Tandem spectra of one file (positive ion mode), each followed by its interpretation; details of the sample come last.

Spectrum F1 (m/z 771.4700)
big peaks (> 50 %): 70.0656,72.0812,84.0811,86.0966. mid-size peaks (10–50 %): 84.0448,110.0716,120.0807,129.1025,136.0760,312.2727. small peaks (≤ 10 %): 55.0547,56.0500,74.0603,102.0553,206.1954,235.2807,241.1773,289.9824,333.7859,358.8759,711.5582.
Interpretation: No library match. Formula: undetermined. By mass alone: 136.0760 C8H10NO+, 129.1025 C6H13N2O+, 120.0807 C8H10N+, 102.0553 C4H8NO2+, 86.0966 C5H12N+, 84.0811 C5H10N+, 84.0448 C4H6NO+, 74.0603 C3H8NO+, 72.0812 C4H10N+, 70.0656 C4H8N+, 56.0500 C3H6N+, 55.0547 C4H7+. Often a marker: 136.0760 (tyrosine immonium), 120.0807 (phenylalanine immonium), 86.0966 (leucine or isoleucine immonium); isomers are possible. tR 305 s.

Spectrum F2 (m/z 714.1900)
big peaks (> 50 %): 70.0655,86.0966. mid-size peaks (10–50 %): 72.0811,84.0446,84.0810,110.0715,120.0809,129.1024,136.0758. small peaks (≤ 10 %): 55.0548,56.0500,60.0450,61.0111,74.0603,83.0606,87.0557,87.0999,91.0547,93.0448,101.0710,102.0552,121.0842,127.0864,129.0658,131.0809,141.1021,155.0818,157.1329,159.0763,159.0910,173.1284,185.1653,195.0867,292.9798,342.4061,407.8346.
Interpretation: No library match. Formula: undetermined. By mass alone: 136.0758 C8H10NO+, 129.1024 C6H13N2O+, 120.0809 C8H10N+, 110.0715 C5H8N3+, 102.0552 C4H8NO2+, 101.0710 C4H9N2O+, 86.0966 C5H12N+, 84.0810 C5H10N+, 84.0446 C4H6NO+, 74.0603 C3H8NO+, 72.0811 C4H10N+, 70.0655 C4H8N+, 56.0500 C3H6N+, 55.0548 C4H7+. Often a marker: 120.0809 (phenylalanine immonium), 110.0715 (histidine immonium), 86.0966 (leucine or isoleucine immonium); isomers are possible. tR 279 s.

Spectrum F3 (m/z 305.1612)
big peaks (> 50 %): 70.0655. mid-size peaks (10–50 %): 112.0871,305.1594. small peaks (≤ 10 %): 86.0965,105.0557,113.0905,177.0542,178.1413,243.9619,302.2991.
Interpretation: Tentative composition C15H21N4O3+. tR 127 s.
Assigned peaks: m/z 70.0655 C4H8N+; m/z 112.0871 C5H10N3+; m/z 305.1594 C15H21N4O3+ (precursor)
Ranked candidates for C15H20N4O3 [M+H]+: COc1cc(C=CC(=O)NC2CCCN2C(=N)N)ccc1O (in silico) (13%); other (87%)

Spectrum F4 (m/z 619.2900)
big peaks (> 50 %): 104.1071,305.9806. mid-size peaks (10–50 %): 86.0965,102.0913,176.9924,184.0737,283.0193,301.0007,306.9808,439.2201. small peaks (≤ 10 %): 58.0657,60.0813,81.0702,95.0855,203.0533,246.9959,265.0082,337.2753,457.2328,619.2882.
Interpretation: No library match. Formula: undetermined. By mass alone: 104.1071 C5H14NO+, 95.0855 C7H11+, 86.0965 C5H12N+, 60.0813 C3H10N+, 58.0657 C3H8N+. Often a marker: 104.1071 (choline); isomers are possible. tR 365 s.

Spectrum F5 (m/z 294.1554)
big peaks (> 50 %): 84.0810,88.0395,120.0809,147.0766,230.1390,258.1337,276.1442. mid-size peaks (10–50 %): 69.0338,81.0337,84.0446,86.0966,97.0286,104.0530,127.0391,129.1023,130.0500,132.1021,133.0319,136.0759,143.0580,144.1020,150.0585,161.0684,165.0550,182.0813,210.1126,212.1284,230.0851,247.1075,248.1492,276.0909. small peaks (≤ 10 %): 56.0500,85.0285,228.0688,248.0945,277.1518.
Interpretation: Likely formula C12H23NO7 ([M+H]+, ion C12H24NO7+). Class: Carboxylic acids and derivatives. tR 24 s.
Assigned peaks: m/z 56.0500 C3H6N+; m/z 69.0338 C4H5O+; m/z 81.0337 C5H5O+; m/z 84.0446 C4H6NO+; m/z 84.0810 C5H10N+; m/z 85.0285 C4H5O2+; m/z 86.0966 C5H12N+; m/z 88.0395 C3H6NO2+; m/z 97.0286 C5H5O2+; m/z 120.0809 C8H10N+; m/z 127.0391 C6H7O3+; m/z 130.0500 C5H8NO3+; m/z 132.1021 C6H14NO2+; m/z 136.0759 C8H10NO+; m/z 144.1020 C7H14NO2+; m/z 165.0550 C9H9O3+; m/z 182.0813 C9H12NO3+; m/z 210.1126 C11H16NO3+ (CH8O4 lost); m/z 212.1284 C11H18NO3+ (CH6O4 lost); m/z 230.1390 C11H20NO4+ (CH2O2 + H2O lost); m/z 248.1492 C11H22NO5+ (CH2O2 lost); m/z 258.1337 C12H20NO5+ (2 H2O lost); m/z 276.1442 C12H22NO6+ (H2O lost)
Ranked candidates for C12H23NO7 [M+H]+: CC(C)CC(NC(C=O)C(O)C(O)C(O)CO)C(=O)O (7%); CC(C)CC(NCC(=O)C(O)C(O)C(O)CO)C(=O)O (6%); other (87%)

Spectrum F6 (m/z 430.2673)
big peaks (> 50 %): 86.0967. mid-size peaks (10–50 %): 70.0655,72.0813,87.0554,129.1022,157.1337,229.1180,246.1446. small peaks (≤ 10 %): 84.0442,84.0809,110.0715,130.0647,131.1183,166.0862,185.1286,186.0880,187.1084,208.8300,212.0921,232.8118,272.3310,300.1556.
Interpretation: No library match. Formula: undetermined. By mass alone: 157.1337 C8H17N2O+, 87.0554 C3H7N2O+, 86.0967 C5H12N+, 84.0442 C4H6NO+, 72.0813 C4H10N+, 70.0655 C4H8N+. Often a marker: 86.0967 (leucine or isoleucine immonium), 70.0655 (proline immonium); isomers are possible. tR 147 s.

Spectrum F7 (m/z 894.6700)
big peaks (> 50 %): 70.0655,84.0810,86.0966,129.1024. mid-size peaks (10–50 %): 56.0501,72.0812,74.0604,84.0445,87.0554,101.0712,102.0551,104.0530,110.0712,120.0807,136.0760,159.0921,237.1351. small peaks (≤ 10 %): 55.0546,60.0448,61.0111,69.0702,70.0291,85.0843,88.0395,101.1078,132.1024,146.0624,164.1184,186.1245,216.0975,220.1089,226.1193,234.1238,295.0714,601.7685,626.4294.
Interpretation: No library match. Formula: undetermined. By mass alone: 159.0921 C10H11N2+, 136.0760 C8H10NO+, 129.1024 C6H13N2O+, 120.0807 C8H10N+, 110.0712 C5H8N3+, 102.0551 C4H8NO2+, 101.0712 C4H9N2O+, 87.0554 C3H7N2O+, 86.0966 C5H12N+, 84.0810 C5H10N+, 84.0445 C4H6NO+, 74.0604 C3H8NO+, 72.0812 C4H10N+, 70.0655 C4H8N+, 69.0702 C5H9+, 56.0501 C3H6N+. Often a marker: 136.0760 (tyrosine immonium), 120.0807 (phenylalanine immonium), 110.0712 (histidine immonium); isomers are possible. tR 255 s.

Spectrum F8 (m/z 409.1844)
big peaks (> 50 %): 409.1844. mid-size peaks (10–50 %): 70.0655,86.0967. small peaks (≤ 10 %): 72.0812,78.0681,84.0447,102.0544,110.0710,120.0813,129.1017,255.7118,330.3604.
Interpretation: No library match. Formula: undetermined. By mass alone: 120.0813 C8H10N+, 110.0710 C5H8N3+, 102.0544 C4H8NO2+, 86.0967 C5H12N+, 84.0447 C4H6NO+, 72.0812 C4H10N+, 70.0655 C4H8N+. Often a marker: 120.0813 (phenylalanine immonium), 110.0710 (histidine immonium), 86.0967 (leucine or isoleucine immonium); isomers are possible. tR 134 s.

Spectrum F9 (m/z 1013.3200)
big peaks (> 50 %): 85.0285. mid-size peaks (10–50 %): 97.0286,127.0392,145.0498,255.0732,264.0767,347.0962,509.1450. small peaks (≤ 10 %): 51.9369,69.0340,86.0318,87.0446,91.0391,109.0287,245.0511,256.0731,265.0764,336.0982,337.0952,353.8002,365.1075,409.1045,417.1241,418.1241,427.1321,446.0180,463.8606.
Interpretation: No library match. Formula: undetermined. By mass alone: 127.0392 C6H7O3+, 109.0287 C6H5O2+, 97.0286 C5H5O2+, 91.0391 C3H7O3+, 85.0285 C4H5O2+, 69.0340 C4H5O+. tR 17 s.

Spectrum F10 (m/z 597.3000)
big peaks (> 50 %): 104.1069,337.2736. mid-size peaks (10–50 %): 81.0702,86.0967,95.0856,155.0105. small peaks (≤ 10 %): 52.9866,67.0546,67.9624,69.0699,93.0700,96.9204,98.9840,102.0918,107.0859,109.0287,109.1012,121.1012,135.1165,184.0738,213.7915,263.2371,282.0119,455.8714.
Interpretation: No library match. Formula: undetermined. By mass alone: 135.1165 C10H15+, 121.1012 C9H13+, 109.1012 C8H13+, 107.0859 C8H11+, 104.1069 C5H14NO+, 95.0856 C7H11+, 93.0700 C7H9+, 86.0967 C5H12N+, 81.0702 C6H9+, 67.0546 C5H7+. Often a marker: 104.1069 (choline); isomers are possible. tR 365 s.

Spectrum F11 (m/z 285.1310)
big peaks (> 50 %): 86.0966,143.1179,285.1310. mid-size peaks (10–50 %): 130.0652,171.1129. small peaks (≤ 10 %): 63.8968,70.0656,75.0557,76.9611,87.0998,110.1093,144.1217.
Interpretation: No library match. Formula: undetermined. By mass alone: 130.0652 C9H8N+, 86.0966 C5H12N+. Often a marker: 130.0652 (indole methylene), 86.0966 (leucine or isoleucine immonium); isomers are possible. tR 179 s.

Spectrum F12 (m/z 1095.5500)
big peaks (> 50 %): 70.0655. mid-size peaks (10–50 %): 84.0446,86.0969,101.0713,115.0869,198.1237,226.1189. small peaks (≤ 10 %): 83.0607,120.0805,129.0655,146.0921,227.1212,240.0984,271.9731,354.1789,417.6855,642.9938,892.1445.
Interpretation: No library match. Formula: undetermined. By mass alone: 115.0869 C5H11N2O+, 101.0713 C4H9N2O+, 86.0969 C5H12N+, 84.0446 C4H6NO+, 70.0655 C4H8N+. Often a marker: 84.0446 (glutamate or glutamine fragment), 70.0655 (proline immonium); isomers are possible. tR 216 s.

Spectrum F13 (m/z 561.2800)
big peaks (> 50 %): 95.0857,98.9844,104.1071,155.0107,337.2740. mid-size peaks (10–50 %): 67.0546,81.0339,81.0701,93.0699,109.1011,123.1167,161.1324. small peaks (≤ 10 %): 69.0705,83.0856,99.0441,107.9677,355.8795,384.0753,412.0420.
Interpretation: Tentatively the lipid LPI 18:2 (C27H49O12P, [M+H-2H2O]+). tR 364 s.
Assigned peaks: m/z 67.0546 C5H7+; m/z 69.0705 C5H9+; m/z 81.0339 C5H5O+; m/z 81.0701 C6H9+; m/z 83.0856 C6H11+; m/z 93.0699 C7H9+; m/z 95.0857 C7H11+; m/z 98.9844 H4O4P+; m/z 99.0441 C5H7O2+; m/z 109.1011 C8H13+; m/z 123.1167 C9H15+; m/z 155.0107 C3H8O5P+; m/z 161.1324 C12H17+; m/z 337.2740 C21H37O3+

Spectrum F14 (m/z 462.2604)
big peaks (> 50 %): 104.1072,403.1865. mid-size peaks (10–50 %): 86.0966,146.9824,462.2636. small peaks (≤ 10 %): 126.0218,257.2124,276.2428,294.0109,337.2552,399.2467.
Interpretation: Probably LPC 12:0, C20H42NO7P, as [M+Na]+. tR 299 s.
Assigned peaks: m/z 86.0966 C5H12N+; m/z 104.1072 C5H14NO+; m/z 146.9824 C2H5NaO4P+; m/z 257.2124 C15H29O3+; m/z 403.1865 C17H33NaO7P+ (C3H9N lost); m/z 462.2636 C20H42NNaO7P+ (precursor)

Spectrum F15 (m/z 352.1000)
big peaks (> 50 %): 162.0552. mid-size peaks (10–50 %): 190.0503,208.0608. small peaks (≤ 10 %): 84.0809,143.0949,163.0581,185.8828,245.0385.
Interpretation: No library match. Ranked ion formulas (unconfirmed): C12H22N3O5S2+ (score 0.09, explains 94%). tR 220 s.

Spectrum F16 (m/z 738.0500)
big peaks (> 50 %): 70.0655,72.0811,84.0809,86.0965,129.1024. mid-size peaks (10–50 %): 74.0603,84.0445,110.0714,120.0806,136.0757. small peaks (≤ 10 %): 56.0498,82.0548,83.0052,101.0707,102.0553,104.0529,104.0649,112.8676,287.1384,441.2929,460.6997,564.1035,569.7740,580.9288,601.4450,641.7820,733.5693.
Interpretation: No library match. Formula: undetermined. By mass alone: 129.1024 C6H13N2O+, 120.0806 C8H10N+, 110.0714 C5H8N3+, 102.0553 C4H8NO2+, 101.0707 C4H9N2O+, 86.0965 C5H12N+, 84.0809 C5H10N+, 84.0445 C4H6NO+, 74.0603 C3H8NO+, 72.0811 C4H10N+, 70.0655 C4H8N+, 56.0498 C3H6N+. Often a marker: 120.0806 (phenylalanine immonium), 110.0714 (histidine immonium), 86.0965 (leucine or isoleucine immonium); isomers are possible. tR 249 s.

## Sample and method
Organism or sample type: Mus musculus
Acquired on: Q Exactive
Study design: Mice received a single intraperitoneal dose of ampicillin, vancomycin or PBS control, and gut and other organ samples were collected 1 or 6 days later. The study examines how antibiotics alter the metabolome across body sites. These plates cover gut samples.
Extract: methanol-water (1:1)
Method: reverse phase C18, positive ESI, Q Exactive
Material: stomach
Study: ABX 3D Mouse Plates 1-16
Keywords: 3DMouse
MassIVE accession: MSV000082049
